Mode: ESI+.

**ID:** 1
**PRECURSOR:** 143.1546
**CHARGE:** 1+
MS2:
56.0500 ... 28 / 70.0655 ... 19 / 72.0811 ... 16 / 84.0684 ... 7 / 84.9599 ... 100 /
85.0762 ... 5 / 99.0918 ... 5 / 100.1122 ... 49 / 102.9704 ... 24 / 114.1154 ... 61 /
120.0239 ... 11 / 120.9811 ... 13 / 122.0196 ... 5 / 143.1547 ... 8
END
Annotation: C8H19N2+; most likely C8H18N2 as [M+H]+. No structure assigned. Eluted at 168 s.
Peak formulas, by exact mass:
- 143.1547 precursor
- 100.1122 C6H14N+ loss of C2H5N
- 99.0918 C5H11N2+ loss of C3H8
- 85.0762 C4H9N2+ loss of C4H10
- 72.0811 C4H10N+ loss of C4H9N
- 70.0655 C4H8N+ loss of C4H11N
- 56.0500 C3H6N+ loss of C5H13N

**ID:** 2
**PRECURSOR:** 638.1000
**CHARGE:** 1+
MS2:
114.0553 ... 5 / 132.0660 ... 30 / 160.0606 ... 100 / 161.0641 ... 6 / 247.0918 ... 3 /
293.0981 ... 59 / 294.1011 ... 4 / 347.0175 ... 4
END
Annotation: Fragments with one fitting formula: 132.0660 C5H10NO3+, 114.0553 C5H8NO2+. Eluted at 167 s.

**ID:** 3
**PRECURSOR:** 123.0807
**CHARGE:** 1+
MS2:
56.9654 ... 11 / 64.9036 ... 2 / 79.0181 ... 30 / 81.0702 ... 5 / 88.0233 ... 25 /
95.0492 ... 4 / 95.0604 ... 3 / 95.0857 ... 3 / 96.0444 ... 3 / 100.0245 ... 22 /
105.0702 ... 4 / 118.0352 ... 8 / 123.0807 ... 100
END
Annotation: C8H11O+; most likely C8H10O as [M+H]+. No structure assigned. Eluted at 170 s.

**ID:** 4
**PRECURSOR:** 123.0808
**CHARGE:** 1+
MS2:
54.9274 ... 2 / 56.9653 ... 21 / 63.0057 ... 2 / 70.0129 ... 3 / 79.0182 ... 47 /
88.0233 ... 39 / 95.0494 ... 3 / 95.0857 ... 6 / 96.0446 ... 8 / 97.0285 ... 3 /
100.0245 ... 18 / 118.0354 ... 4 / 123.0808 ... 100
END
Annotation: C8H11O+; most likely C8H10O as [M+H]+. No structure assigned. Eluted at 180 s.

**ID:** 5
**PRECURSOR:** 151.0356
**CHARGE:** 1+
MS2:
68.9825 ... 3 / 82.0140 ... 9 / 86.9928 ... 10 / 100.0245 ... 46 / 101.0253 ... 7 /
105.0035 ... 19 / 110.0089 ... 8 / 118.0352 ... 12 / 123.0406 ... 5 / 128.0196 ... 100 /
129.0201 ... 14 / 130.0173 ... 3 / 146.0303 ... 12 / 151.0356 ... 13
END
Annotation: Likely magnesium adduct ion: MgC5H7N2O2+. Eluted at 182 s.

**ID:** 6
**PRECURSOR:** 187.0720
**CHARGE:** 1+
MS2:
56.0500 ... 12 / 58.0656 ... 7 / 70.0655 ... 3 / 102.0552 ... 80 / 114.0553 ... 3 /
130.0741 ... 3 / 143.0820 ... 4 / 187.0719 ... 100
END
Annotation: Ion formula probably C7H11N2O4+. Eluted at 181 s.
Peak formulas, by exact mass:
- 187.0719 precursor
- 143.0820 C6H11N2O2+ loss of CO2
- 102.0552 C4H8NO2+ loss of C3H3NO2
- 58.0656 C3H8N+
- 56.0500 C3H6N+
Possible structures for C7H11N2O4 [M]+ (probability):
- O=C(O)C[N+]1(CC(=O)O)C=NCC1 11%
- not listed 89%

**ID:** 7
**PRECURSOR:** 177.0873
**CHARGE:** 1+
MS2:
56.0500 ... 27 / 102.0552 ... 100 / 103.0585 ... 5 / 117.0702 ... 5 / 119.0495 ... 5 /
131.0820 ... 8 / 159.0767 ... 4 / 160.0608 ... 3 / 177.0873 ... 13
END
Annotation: [M+H]+ of C6H12N2O4, probably Ethylenediaminediacetic acid, O=C(O)CNCCNCC(=O)O. Likely class: Carboxylic acids and derivatives. Eluted at 192 s.
Peak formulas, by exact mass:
- 177.0873 precursor
- 131.0820 C5H11N2O2+ loss of CH2O2
- 102.0552 C4H8NO2+ (piece *CCNCC(=O)O)
- 56.0500 C3H6N+
Possible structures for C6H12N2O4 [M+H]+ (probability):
- Ethylenediaminediacetic acid, O=C(O)CNCCNCC(=O)O 72%
- 2-[2-aminoethyl(carboxymethyl)amino]acetic acid, NCCN(CC(=O)O)CC(=O)O 11%
- not listed 17%

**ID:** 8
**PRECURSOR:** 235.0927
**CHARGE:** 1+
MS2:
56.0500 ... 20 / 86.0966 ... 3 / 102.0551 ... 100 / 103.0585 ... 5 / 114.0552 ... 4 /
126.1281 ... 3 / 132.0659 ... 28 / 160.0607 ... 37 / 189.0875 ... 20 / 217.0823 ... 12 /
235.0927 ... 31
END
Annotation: [M+H]+ of C8H14N2O6, probably Ethylenediaminetriacetic acid, O=C(O)CNCCN(CC(=O)O)CC(=O)O. Likely class: Carboxylic acids and derivatives. Eluted at 195 s.
Peak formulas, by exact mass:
- 235.0927 precursor
- 217.0823 C8H13N2O5+ loss of H2O
- 189.0875 C7H13N2O4+ loss of CH2O2
- 160.0607 C6H10NO4+ (piece *CCN(CC(=O)O)CC(=O)O)
- 132.0659 C5H10NO3+
- 114.0552 C5H8NO2+
- 102.0551 C4H8NO2+ (piece *CCNCC(=O)O)
- 56.0500 C3H6N+
Possible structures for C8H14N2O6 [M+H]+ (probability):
- Ethylenediaminetriacetic acid, O=C(O)CNCCN(CC(=O)O)CC(=O)O 71%
- not listed 29%

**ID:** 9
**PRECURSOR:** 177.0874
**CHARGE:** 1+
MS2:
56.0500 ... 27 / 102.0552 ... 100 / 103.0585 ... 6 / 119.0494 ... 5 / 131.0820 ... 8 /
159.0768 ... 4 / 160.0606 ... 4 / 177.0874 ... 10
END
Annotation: [M+H]+ of C6H12N2O4, probably Ethylenediaminediacetic acid, O=C(O)CNCCNCC(=O)O. Likely class: Carboxylic acids and derivatives. Eluted at 181 s.
Peak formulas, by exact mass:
- 177.0874 precursor
- 160.0606 C6H10NO4+ loss of NH3
- 131.0820 C5H11N2O2+ loss of CH2O2
- 102.0552 C4H8NO2+ (piece *CCNCC(=O)O)
- 56.0500 C3H6N+
Possible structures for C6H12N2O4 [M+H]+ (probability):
- Ethylenediaminediacetic acid, O=C(O)CNCCNCC(=O)O 72%
- 2-[2-aminoethyl(carboxymethyl)amino]acetic acid, NCCN(CC(=O)O)CC(=O)O 11%
- not listed 17%

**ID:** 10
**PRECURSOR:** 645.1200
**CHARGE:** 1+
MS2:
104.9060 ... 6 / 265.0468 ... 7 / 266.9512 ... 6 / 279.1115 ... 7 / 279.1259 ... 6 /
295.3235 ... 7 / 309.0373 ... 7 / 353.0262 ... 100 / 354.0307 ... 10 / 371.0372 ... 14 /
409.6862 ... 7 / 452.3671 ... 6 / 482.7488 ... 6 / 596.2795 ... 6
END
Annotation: Tentative formulas, best first: C20H31N4O16P2+ 0.10. Eluted at 183 s.

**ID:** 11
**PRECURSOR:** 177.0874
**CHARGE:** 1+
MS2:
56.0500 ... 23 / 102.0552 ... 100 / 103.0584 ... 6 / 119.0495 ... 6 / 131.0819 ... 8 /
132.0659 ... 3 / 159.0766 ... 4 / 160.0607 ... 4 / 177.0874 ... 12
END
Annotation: [M+H]+ of C6H12N2O4, probably Ethylenediaminediacetic acid, O=C(O)CNCCNCC(=O)O. Likely class: Carboxylic acids and derivatives. Eluted at 171 s.
Peak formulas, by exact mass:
- 177.0874 precursor
- 160.0607 C6H10NO4+ loss of NH3
- 131.0819 C5H11N2O2+ loss of CH2O2
- 102.0552 C4H8NO2+ (piece *CCNCC(=O)O)
- 56.0500 C3H6N+
Possible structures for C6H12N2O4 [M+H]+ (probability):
- Ethylenediaminediacetic acid, O=C(O)CNCCNCC(=O)O 72%
- 2-[2-aminoethyl(carboxymethyl)amino]acetic acid, NCCN(CC(=O)O)CC(=O)O 11%
- not listed 17%

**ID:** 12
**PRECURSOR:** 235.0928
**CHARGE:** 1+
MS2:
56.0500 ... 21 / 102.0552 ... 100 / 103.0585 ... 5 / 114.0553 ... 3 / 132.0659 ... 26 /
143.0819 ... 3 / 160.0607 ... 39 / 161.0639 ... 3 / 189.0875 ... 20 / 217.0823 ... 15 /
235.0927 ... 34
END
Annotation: [M+H]+ of C8H14N2O6, probably Ethylenediaminetriacetic acid, O=C(O)CNCCN(CC(=O)O)CC(=O)O. Likely class: Carboxylic acids and derivatives. Eluted at 174 s.
Peak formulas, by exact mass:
- 235.0927 precursor
- 217.0823 C8H13N2O5+ loss of H2O
- 189.0875 C7H13N2O4+ loss of CH2O2
- 160.0607 C6H10NO4+ (piece *CCN(CC(=O)O)CC(=O)O)
- 132.0659 C5H10NO3+
- 102.0552 C4H8NO2+ (piece *CCNCC(=O)O)
- 56.0500 C3H6N+
Possible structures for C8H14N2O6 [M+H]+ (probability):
- Ethylenediaminetriacetic acid, O=C(O)CNCCN(CC(=O)O)CC(=O)O 71%
- not listed 29%

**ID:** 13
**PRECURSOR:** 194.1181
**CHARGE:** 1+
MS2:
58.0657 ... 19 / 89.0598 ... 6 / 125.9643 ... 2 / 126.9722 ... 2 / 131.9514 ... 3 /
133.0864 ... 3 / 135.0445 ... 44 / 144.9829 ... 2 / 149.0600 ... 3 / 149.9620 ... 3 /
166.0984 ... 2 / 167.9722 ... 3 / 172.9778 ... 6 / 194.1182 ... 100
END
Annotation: Ion formula probably C11H16NO2+. Eluted at 172 s.
Peak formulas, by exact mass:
- 194.1182 precursor
- 149.0600 C9H9O2+ loss of C2H7N
- 135.0445 C8H7O2+ loss of C3H9N
- 58.0657 C3H8N+
Possible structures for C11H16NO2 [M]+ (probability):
- (3-carboxyphenyl)methyl-trimethylazanium, C[N+](C)(C)Cc1cccc(C(=O)O)c1 47%
- (4-carboxyphenyl)methyl-trimethylazanium, C[N+](C)(C)Cc1ccc(C(=O)O)cc1 5%
- not listed 48%

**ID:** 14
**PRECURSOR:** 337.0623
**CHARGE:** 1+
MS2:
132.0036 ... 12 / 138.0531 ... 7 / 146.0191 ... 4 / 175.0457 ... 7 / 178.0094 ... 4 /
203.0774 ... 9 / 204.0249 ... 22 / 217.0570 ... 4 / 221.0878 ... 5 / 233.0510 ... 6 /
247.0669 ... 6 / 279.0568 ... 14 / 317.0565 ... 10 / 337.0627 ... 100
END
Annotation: Precursor loses HF to 317.0565. Eluted at 197 s.

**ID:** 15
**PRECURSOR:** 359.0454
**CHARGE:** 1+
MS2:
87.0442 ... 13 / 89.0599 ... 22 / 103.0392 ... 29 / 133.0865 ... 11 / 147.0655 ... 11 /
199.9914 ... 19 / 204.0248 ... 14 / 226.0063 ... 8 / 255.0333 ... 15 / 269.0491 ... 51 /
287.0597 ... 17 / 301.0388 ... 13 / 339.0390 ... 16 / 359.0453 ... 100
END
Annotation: Precursor loses HF to 339.0390. Fragments with one fitting formula: 147.0655 C6H11O4+, 133.0865 C6H13O3+, 103.0392 C4H7O3+, 89.0599 C4H9O2+, 87.0442 C4H7O2+. Commonly read as 133.0865 (polyethylene glycol unit), 89.0599 (polyethylene glycol unit), though other structures fit. Eluted at 182 s.

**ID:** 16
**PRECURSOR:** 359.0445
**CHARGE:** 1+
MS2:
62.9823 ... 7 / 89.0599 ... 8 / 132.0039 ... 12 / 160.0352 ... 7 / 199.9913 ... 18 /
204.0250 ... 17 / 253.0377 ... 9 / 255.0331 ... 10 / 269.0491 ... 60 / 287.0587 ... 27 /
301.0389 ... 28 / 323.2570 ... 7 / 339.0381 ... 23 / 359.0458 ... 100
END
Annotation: Precursor loses HF to 339.0381. Fragments with one fitting formula: 89.0599 C4H9O2+. Eluted at 193 s.

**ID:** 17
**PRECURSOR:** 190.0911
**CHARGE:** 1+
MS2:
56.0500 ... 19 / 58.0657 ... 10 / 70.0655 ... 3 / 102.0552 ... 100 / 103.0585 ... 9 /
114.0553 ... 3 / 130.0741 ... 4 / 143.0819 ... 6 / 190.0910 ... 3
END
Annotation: [M+H]+ of C7H12N2O4; best candidate, uncertain: 2-[3-(carboxymethyl)imidazolidin-1-yl]acetic acid, O=C(O)CN1CCN(CC(=O)O)C1. Likely class: Carboxylic acids and derivatives. The selected precursor is its M+1 isotope peak. Eluted at 173 s.

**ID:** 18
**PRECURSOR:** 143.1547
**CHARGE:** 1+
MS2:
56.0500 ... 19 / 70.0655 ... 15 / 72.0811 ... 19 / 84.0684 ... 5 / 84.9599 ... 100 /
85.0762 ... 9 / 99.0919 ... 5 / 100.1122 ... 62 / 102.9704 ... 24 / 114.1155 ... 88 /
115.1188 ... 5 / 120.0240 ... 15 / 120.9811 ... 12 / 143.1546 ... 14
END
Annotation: C8H19N2+; most likely C8H18N2 as [M+H]+. No structure assigned. Eluted at 189 s.
Peak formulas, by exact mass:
- 143.1546 precursor
- 100.1122 C6H14N+ loss of C2H5N
- 99.0919 C5H11N2+ loss of C3H8
- 85.0762 C4H9N2+ loss of C4H10
- 72.0811 C4H10N+ loss of C4H9N
- 70.0655 C4H8N+ loss of C4H11N
- 56.0500 C3H6N+ loss of C5H13N

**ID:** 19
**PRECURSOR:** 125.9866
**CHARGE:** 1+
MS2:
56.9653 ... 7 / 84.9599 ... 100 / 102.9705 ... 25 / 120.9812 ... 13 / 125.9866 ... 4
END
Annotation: Likely calcium adduct ion: CaC3H4NO2+. Eluted at 180 s.

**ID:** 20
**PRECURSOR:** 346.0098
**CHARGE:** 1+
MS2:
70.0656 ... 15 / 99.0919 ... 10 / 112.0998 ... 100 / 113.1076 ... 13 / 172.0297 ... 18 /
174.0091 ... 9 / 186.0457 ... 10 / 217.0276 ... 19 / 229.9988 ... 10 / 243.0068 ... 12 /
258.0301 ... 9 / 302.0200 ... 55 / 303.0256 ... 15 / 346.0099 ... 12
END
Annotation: Likely iron adduct ion: FeC10H14N2O8+. A better scan would help confirm this. Eluted at 180 s.

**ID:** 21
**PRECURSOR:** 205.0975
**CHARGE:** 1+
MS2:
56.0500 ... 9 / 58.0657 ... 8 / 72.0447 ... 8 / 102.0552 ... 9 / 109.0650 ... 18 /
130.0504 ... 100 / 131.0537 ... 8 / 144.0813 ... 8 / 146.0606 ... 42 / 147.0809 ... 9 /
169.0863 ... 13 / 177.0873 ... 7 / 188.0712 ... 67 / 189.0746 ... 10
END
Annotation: [M+H]+ of C11H12N2O2, probably Tryptophan, NC(Cc1c[nH]c2ccccc12)C(=O)O. Likely class: Indoles and derivatives. Eluted at 175 s.
Peak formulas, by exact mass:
- 188.0712 C11H10NO2+ loss of NH3
- 147.0809 C10H11O+ loss of CH2N2O
- 146.0606 C9H8NO+ loss of C2H5NO
- 144.0813 C10H10N+ loss of CH3NO2
- 109.0650 C7H9O+ loss of C4H4N2O
- 102.0552 C4H8NO2+
- 72.0447 C3H6NO+
- 58.0657 C3H8N+
- 56.0500 C3H6N+
Possible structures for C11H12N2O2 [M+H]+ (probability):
- Tryptophan, NC(Cc1c[nH]c2ccccc12)C(=O)O 89%
- not listed 11%

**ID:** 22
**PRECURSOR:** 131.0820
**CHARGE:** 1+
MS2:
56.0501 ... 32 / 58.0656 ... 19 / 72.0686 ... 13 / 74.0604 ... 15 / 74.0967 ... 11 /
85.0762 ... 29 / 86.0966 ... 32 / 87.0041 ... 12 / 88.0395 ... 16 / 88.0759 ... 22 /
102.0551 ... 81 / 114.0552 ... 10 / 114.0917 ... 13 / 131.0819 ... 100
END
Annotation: C5H11N2O2+; most likely C5H10N2O2 as [M+H]+. No structure assigned. Eluted at 200 s.
Peak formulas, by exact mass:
- 131.0819 precursor
- 114.0552 C5H8NO2+ loss of NH3
- 102.0551 C4H8NO2+ loss of CH3N
- 88.0759 C4H10NO+ loss of HNCO
- 88.0395 C3H6NO2+ loss of C2H5N
- 85.0762 C4H9N2+ loss of CH2O2
- 74.0604 C3H8NO+ loss of C2H3NO
- 58.0656 C3H8N+ loss of C2H3NO2
- 56.0501 C3H6N+ loss of C2H5NO2
Possible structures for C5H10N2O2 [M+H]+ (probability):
- 2-imidazolidin-1-ylacetic acid, O=C(O)CN1CCNC1 26%
- not listed 74%

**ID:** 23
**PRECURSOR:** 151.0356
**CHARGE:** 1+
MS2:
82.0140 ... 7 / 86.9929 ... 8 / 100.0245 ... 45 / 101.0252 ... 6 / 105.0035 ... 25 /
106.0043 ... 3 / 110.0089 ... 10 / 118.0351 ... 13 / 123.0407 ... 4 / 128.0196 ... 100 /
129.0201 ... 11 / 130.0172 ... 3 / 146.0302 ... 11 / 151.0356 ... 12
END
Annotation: Likely magnesium adduct ion: MgC5H7N2O2+. Eluted at 171 s.

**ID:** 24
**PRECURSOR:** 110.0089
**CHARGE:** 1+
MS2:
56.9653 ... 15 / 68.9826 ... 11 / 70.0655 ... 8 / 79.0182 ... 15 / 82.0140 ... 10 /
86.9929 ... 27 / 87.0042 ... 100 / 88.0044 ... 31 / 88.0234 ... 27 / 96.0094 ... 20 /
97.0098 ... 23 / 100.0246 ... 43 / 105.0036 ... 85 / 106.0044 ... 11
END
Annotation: Likely magnesium adduct ion: MgC3H4NO2+. Eluted at 186 s.

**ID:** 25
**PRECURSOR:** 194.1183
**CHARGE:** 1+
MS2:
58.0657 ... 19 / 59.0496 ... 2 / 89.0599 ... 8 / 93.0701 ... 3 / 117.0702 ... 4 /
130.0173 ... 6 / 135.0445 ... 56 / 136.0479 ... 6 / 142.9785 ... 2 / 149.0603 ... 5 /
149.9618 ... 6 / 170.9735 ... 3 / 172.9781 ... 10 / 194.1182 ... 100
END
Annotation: Ion formula probably C11H16NO2+. Eluted at 193 s.
Peak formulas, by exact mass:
- 194.1182 precursor
- 149.0603 C9H9O2+ loss of C2H7N
- 135.0445 C8H7O2+ loss of C3H9N
- 117.0702 C9H9+ loss of C2H7NO2
- 93.0701 C7H9+
- 59.0496 C3H7O+
- 58.0657 C3H8N+
Possible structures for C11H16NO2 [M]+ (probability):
- (3-carboxyphenyl)methyl-trimethylazanium, C[N+](C)(C)Cc1cccc(C(=O)O)c1 47%
- (4-carboxyphenyl)methyl-trimethylazanium, C[N+](C)(C)Cc1ccc(C(=O)O)cc1 5%
- not listed 48%

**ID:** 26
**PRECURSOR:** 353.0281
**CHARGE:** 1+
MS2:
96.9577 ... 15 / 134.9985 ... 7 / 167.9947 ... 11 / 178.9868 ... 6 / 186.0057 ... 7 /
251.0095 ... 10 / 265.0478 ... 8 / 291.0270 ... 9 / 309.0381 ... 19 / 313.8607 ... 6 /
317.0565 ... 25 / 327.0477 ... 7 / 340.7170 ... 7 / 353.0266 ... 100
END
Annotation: Precursor loses CO2 to 309.0381. Eluted at 179 s.

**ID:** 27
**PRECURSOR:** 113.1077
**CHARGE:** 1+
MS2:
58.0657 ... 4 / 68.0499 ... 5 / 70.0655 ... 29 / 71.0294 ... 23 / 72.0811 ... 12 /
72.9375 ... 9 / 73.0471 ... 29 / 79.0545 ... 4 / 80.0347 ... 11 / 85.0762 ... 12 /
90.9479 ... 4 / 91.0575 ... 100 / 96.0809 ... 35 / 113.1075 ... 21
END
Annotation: C6H13N2+; most likely C6H12N2 as [M+H]+. No structure assigned. Much of the strong signal is not assigned to this ion. Eluted at 196 s.

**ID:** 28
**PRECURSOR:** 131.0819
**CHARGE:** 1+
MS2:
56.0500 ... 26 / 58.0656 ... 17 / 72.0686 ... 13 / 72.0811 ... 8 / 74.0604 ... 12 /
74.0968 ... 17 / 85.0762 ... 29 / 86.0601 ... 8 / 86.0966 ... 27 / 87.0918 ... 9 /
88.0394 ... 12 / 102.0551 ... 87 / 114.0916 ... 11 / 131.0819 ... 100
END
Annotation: C5H11N2O2+; most likely C5H10N2O2 as [M+H]+. No structure assigned. Eluted at 177 s.
Peak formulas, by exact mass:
- 131.0819 precursor
- 102.0551 C4H8NO2+ loss of CH3N
- 88.0394 C3H6NO2+ loss of C2H5N
- 87.0918 C4H11N2+ loss of CO2
- 86.0601 C4H8NO+ loss of CH3NO
- 85.0762 C4H9N2+ loss of CH2O2
- 74.0604 C3H8NO+ loss of C2H3NO
- 72.0811 C4H10N+ loss of CHNO2
- 58.0656 C3H8N+ loss of C2H3NO2
- 56.0500 C3H6N+ loss of C2H5NO2
Possible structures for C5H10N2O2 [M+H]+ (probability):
- 2-imidazolidin-1-ylacetic acid, O=C(O)CN1CCNC1 26%
- not listed 74%

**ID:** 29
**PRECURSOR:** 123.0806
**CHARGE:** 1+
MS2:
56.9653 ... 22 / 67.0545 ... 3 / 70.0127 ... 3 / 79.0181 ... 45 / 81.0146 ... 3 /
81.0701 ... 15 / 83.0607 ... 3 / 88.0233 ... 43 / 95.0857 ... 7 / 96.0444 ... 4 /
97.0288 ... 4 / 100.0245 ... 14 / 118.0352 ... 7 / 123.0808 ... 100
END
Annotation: C8H11O+; most likely C8H10O as [M+H]+. No structure assigned. Eluted at 190 s.

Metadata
Organism or sample type: Rattus norvegicus
Mass spectrometer: Q Exactive
Sex: female
Project: Nicotine Feeding Response Metabolomics
